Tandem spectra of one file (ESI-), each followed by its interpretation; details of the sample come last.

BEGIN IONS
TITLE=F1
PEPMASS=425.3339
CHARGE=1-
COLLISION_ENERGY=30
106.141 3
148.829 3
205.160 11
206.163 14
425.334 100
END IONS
Tentative composition C29H43O2-. What was isolated is the M+2 isotope of that ion. Observed at 7.8 min.

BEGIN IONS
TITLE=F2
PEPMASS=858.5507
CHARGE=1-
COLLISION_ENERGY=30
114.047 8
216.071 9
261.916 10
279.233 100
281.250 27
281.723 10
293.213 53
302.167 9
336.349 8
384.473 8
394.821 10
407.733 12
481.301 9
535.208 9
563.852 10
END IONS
Tentative composition C45H81NO12P-. A better scan would help confirm this. Confidence 0.77. Observed at 7.8 min.
Assigned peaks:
279.233 C18H31O2-
281.250 C18H33O2-
293.213 C18H29O3-

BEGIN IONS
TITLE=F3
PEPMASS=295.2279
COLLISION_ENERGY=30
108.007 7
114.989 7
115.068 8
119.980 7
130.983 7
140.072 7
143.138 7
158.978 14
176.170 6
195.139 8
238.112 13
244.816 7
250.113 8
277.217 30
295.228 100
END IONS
The ion is C18H31O3-. Observed at 7.9 min.

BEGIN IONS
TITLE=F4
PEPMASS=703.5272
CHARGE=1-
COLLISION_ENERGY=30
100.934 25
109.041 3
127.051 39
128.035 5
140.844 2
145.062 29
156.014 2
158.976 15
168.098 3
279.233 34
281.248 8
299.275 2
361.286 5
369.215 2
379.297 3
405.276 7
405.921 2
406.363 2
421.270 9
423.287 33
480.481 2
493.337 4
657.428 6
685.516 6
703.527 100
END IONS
Tentative composition C41H71N2O7-. Confidence 0.74. Observed at 7.9 min.
Assigned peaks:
109.041 C5H5N2O-
127.051 C5H7N2O2-
128.035 C5H6NO3-
145.062 C5H9N2O3-
156.014 C2H6NO7-
279.233 C18H31O2-
281.248 C18H33O2-
299.275 C22H35-
361.286 C22H37N2O2-
379.297 C22H39N2O3-
405.276 C23H37N2O4-
421.270 C23H37N2O5-
423.287 C23H39N2O5-
685.516 C41H69N2O6- loss of H2O
703.527 C41H71N2O7- (precursor)

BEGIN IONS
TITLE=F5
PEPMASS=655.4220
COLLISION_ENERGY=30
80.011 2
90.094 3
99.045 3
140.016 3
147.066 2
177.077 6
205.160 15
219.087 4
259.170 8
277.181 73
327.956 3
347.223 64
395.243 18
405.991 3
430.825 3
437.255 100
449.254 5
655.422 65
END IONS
[M-H]- of C39H60O8; a weak lead is CC(C)(C)c1cc(CCC(=O)OCC(CO)(CO)COC(=O)CCc2cc(C(C)(C)C)c(O)c(C(C)(C)C)c2)cc(C(C)(C)C)c1O or something close to it. Likely class: Benzene and substituted derivatives. Confidence 0.53. Observed at 7.9 min.
Candidates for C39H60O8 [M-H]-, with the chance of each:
0.38 CC(C)(C)c1cc(CCC(=O)OCC(CO)(CO)COC(=O)CCc2cc(C(C)(C)C)c(O)c(C(C)(C)C)c2)cc(C(C)(C)C)c1O
0.62 other
Assigned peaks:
177.077 C7H13O5-
205.160 C14H21O-
219.087 C9H15O6-
259.170 C17H23O2-
277.181 C17H25O3-
347.223 C21H31O4-
395.243 C22H35O6-
437.255 C24H37O7-
449.254 C25H37O7-
655.422 C39H59O8- (precursor)

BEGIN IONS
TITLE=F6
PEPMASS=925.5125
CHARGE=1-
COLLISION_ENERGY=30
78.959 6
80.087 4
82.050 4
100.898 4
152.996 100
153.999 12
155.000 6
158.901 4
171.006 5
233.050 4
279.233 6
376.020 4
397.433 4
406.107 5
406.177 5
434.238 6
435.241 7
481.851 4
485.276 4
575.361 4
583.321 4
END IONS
DLCL 36:4, CCCCCC=CC=CCCCCCCCCC(=O)OCC(O)COP(=O)(O)OCC(O)COP(=O)(O)OCC(O)COC(=O)CCCCCCCCC=CC=CCCCCC or a close isomer (C45H82O15P2, [M-H]-). Likely class: Glycerophospholipids. What was isolated is the M+2 isotope of that ion. Confidence 0.92. Observed at 7.9 min.

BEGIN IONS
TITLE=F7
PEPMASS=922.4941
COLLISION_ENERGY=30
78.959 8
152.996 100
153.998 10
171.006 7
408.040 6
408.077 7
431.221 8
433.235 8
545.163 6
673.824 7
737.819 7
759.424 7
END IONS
[M-H]- of C45H80O15P2; a weak lead is CCCCCC=CCC=CCC=CCC=CCCCC(=O)OCC(O)COP(=O)(O)OCC(O)COP(=O)(O)OCC(O)COC(=O)CCCCCC=CCCCCCCCC or something close to it. What was isolated is the M+1 isotope of that ion. Confidence 0.52. Observed at 7.9 min.

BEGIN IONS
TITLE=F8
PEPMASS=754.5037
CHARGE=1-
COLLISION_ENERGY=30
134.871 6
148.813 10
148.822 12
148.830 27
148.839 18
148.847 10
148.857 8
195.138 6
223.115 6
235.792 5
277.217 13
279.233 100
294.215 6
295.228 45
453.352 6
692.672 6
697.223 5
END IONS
Likely the lipid PE 36:4;O (C41H74NO9P, [M-H]-). Confidence 0.84. Observed at 7.9 min.
Assigned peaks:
195.138 C12H19O2-
277.217 C18H29O2-
279.233 C18H31O2-
295.228 C18H31O3-
453.352 C27H50O3P-

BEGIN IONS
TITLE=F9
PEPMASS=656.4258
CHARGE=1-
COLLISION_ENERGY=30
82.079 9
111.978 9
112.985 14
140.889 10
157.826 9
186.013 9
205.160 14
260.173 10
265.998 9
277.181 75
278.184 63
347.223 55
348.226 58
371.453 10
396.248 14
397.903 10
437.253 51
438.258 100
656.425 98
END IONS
The ion is C39H59O8-. What was isolated is the M+1 isotope of that ion. Observed at 7.9 min.

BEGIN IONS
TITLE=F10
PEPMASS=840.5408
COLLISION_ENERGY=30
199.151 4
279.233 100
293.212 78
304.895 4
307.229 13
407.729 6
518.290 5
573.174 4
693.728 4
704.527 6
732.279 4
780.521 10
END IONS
Likely the lipid PC 36:5;O (C44H78NO9P, [M+HCOO]-). Confidence 0.84. Observed at 8.0 min.
Assigned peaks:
279.233 C18H31O2-
293.212 C18H29O3-
307.229 C19H31O3-
518.290 C25H45NO8P-
704.527 C38H75NO8P-
780.521 C43H75NO9P- loss of C2H4O2

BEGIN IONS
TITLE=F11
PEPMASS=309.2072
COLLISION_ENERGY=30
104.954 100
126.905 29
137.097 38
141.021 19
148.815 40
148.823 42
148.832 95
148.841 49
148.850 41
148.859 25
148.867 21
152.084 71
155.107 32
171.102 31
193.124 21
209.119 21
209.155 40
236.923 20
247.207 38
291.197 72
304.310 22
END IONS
The ion is C18H29O4-. Some main peaks are unassigned, so the spectrum may be mixed. Observed at 8.0 min.

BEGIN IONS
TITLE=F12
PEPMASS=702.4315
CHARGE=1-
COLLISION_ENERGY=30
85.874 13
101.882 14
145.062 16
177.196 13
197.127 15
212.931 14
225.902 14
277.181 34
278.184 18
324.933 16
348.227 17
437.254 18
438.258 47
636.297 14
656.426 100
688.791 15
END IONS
Tentative composition C40H61O10-. What was isolated is the M+1 isotope of that ion. Observed at 8.0 min.

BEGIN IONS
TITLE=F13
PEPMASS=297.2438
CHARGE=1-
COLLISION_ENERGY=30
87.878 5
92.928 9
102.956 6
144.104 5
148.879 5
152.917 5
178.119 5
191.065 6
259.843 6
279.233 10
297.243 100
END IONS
The ion is C18H33O3-. Observed at 8.0 min.

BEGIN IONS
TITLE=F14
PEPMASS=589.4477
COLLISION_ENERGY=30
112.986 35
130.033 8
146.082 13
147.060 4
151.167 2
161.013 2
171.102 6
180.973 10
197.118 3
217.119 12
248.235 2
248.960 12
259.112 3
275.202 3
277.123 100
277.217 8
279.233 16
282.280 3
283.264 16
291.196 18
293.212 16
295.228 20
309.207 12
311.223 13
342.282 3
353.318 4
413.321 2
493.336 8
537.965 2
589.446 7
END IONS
Tentative composition C36H61O6-. Confidence 0.61. The spectrum may be mixed. Observed at 8.0 min.
Assigned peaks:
171.102 C9H15O3-
277.123 C19H17O2-
277.217 C18H29O2-
279.233 C18H31O2-
283.264 C18H35O2-
291.196 C18H27O3-
293.212 C18H29O3-
295.228 C18H31O3-
309.207 C18H29O4-
311.223 C18H31O4-
589.446 C36H61O6- (precursor)

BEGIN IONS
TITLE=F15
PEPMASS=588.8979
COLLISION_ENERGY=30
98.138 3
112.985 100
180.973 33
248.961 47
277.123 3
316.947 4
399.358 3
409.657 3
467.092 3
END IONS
Reads as inorganic or metal-containing ion. Confidence 0.80. The spectrum may be mixed. Observed at 8.0 min.

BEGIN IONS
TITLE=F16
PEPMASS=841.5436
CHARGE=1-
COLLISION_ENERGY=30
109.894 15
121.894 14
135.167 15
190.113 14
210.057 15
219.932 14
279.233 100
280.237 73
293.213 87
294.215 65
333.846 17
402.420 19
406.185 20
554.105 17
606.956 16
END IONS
Tentative composition C45H79NO11P-. What was isolated is the M+1 isotope of that ion. Observed at 8.0 min.

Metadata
Sample origin: Helicoverpa armigera
Mass spectrometer: Thermo Fusion Tribrid Orbitrap
Study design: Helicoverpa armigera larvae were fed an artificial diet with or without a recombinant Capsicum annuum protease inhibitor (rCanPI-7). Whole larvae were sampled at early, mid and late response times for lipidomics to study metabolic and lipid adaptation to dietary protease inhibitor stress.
Time: mid response (12-24 h)
Material: whole larvae
Method: negative mode
Medium: artificial diet
Treatment: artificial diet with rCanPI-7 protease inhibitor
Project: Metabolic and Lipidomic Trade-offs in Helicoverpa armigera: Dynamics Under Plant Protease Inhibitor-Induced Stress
